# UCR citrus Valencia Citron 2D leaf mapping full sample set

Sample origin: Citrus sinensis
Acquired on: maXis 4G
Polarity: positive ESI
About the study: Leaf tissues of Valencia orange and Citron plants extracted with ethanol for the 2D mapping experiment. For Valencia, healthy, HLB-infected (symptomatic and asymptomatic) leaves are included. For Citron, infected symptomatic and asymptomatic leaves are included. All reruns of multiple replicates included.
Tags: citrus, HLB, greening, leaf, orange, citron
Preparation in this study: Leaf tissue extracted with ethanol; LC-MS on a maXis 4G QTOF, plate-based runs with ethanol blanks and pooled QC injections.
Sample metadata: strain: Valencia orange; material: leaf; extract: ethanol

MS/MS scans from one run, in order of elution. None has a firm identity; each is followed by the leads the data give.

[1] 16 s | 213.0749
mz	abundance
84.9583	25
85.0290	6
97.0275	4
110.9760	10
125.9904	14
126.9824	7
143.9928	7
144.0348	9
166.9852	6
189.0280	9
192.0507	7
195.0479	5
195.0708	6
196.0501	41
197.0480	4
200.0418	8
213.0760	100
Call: Best ion formula, uncertain: C6H14KN4O2+. This ion alone may not settle the call.

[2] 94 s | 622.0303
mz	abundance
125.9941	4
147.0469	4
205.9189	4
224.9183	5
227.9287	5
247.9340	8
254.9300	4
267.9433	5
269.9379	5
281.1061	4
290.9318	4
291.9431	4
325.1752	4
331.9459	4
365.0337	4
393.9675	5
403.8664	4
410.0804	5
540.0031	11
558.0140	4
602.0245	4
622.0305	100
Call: Mass differences fit HF to 602.0245, CH2O2 + H2O to 558.0140.

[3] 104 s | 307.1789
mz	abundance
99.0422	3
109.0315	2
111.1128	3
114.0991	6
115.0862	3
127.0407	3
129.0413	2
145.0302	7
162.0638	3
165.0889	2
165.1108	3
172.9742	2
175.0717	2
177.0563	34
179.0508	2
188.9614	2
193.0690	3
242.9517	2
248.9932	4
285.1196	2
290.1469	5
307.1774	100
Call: [M+H]+ of C15H22N4O3; a weak lead is Feruloyl agmatine, COc1cc(C=CC(=O)NCCCCNC(=N)N)ccc1O or something close to it. This scan alone may not settle the call. Estimated probability 0.68.
Possible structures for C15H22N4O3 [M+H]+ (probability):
- Feruloyl agmatine, COc1cc(C=CC(=O)NCCCCNC(=N)N)ccc1O (0.28)
- not listed (0.72)
Annotated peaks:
- 115.0862 C5H11N2O+ loss of C10H12N2O2
- 290.1469 C15H20N3O3+ loss of NH3
- 307.1774 C15H23N4O3+ precursor

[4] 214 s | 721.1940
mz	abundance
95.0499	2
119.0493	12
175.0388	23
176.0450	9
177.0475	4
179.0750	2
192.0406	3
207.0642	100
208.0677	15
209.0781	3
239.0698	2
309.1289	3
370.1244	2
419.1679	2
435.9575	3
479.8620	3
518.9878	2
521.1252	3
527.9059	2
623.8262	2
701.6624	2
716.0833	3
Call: Best ion formula, uncertain: C33H37O18+. Estimated probability 0.67.
Annotated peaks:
- 119.0493 C8H7O+
- 175.0388 C10H7O3+
- 207.0642 C11H11O4+

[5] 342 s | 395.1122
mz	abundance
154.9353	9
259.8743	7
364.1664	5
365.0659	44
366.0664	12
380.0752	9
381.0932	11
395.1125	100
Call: Composition C20H20NaO7+; not identified further. This scan alone may not settle the call.
